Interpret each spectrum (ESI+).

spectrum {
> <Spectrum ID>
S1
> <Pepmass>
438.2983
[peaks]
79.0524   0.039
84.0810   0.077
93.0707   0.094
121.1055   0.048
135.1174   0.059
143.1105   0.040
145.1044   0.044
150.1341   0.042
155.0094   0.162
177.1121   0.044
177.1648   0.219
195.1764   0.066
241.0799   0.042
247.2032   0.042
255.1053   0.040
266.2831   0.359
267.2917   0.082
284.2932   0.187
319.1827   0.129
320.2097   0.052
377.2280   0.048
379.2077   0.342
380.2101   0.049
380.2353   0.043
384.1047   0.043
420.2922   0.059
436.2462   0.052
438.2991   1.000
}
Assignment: Ion formula probably C21H45NO6P+. RT 6.1 min.
Structure candidates for C21H44NO6P [M+H]+, most likely first: 14% CCCCCCCCCCCCCCCC(O)C(COP(=O)(O)OC)NC(C)=O; 10% NCCOP(=O)(O)OCC1COCCCCCCCCCCCCCCCCO1; 76% other

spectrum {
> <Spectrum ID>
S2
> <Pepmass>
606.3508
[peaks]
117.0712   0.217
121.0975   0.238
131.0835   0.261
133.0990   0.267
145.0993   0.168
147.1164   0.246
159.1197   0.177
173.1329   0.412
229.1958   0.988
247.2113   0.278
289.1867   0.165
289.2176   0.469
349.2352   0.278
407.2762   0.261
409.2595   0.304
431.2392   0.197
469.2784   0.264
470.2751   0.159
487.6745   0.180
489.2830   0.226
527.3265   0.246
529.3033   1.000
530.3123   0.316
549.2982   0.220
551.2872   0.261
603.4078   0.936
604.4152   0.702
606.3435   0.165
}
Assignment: Ion formula probably C29H52NO12+. A better scan would help confirm this. RT 6.1 min.

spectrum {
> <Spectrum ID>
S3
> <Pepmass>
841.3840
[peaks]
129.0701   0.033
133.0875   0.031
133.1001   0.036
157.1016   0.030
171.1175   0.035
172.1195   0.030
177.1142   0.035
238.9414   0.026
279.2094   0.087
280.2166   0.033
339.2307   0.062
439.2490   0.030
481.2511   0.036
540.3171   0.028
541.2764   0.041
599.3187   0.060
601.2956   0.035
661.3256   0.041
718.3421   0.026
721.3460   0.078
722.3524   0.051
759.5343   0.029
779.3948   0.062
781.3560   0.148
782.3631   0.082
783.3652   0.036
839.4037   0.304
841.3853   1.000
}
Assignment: Ion formula probably C39H62NaO18+. This ion alone may not settle the call. RT 6.1 min.

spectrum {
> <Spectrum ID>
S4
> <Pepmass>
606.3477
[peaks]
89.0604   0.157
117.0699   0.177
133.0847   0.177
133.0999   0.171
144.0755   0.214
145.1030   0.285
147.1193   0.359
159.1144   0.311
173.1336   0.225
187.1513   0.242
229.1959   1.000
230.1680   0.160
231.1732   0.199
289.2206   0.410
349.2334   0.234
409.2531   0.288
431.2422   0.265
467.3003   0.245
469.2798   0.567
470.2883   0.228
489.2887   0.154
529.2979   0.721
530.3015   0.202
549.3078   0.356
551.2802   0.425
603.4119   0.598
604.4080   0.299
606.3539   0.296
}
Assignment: Ion formula probably C29H52NO12+. A better scan would help confirm this. RT 6.1 min.

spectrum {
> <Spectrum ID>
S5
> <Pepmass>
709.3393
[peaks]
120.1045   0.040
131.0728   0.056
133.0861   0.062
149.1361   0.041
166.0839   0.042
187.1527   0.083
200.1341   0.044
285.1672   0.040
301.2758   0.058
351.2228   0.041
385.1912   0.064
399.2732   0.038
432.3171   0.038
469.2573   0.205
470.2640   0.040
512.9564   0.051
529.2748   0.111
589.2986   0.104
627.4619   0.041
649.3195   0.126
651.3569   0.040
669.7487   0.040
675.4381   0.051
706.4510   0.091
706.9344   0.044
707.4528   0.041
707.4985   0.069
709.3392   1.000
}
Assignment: Mass differences fit C2H4O2 to 649.3195, C6H12O6 to 529.2748. Ion formula probably C34H54NaO14+. RT 6.1 min.

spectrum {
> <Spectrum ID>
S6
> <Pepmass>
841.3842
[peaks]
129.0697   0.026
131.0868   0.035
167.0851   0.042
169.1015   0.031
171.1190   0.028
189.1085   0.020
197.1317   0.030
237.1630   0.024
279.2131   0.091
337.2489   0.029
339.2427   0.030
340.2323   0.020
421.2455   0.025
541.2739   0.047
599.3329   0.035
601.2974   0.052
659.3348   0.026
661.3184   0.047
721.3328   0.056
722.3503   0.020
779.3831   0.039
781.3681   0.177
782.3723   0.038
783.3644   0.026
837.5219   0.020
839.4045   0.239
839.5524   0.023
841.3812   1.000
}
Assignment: Mass differences fit C6H12O6 to 661.3184. Ion formula probably C39H62NaO18+. This ion alone may not settle the call. RT 6.1 min.

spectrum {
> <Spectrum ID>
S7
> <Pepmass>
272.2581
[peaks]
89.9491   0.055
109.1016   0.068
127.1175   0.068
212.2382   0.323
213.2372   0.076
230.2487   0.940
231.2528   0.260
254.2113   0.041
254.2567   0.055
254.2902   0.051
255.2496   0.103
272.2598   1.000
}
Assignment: Ion formula C16H34NO2+; adduct and structure open. A better scan would help confirm this. RT 6.1 min.

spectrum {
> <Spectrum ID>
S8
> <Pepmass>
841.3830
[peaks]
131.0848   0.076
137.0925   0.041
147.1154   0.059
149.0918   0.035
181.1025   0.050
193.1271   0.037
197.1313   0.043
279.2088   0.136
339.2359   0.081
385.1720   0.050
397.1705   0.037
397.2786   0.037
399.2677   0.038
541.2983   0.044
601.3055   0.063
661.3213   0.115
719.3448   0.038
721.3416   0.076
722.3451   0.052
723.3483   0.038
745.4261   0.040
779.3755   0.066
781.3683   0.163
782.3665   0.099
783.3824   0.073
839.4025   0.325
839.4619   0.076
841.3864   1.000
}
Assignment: Mass differences fit C6H12O6 to 661.3213. Ion formula probably C39H62NaO18+. This ion alone may not settle the call. RT 6.1 min.

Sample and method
Species: Homo sapiens
MS platform: maXis impact HD
Preparation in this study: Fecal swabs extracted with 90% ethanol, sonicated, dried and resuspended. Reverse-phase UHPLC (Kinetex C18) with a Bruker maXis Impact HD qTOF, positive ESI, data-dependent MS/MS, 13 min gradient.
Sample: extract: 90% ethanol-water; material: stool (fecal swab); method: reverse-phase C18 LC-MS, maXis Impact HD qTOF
Project: American Gut Phase 1 - Metabolomics
